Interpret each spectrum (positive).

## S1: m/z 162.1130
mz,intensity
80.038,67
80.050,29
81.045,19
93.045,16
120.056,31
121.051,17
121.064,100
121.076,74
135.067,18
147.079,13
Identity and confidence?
Composition C7H16NO3+; not identified further. This scan alone may not settle the call. Much of the strong signal is not assigned to this ion. Elutes at 10.6 min.

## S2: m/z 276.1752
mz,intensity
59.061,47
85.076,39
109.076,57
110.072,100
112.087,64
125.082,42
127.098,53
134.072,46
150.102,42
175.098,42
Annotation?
Composition C20H22N+; not identified further. This scan alone may not settle the call. Much of the strong signal is not assigned to this ion. Elutes at 10.6 min.

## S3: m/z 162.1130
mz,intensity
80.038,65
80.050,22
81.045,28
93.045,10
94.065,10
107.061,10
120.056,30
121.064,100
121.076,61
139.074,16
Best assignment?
Composition C7H16NO3+; not identified further. This scan alone may not settle the call. Much of the strong signal is not assigned to this ion. Elutes at 10.6 min.

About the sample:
Source given for the study: chemicals
Mass spectrometer: Q Exactive Plus
Time: 45 min
Setting: Bench surface
Dose: 100 uM
Material: phenylacetyl L-glutamine
Study: Swabbing Project Massive Documents data
Accession: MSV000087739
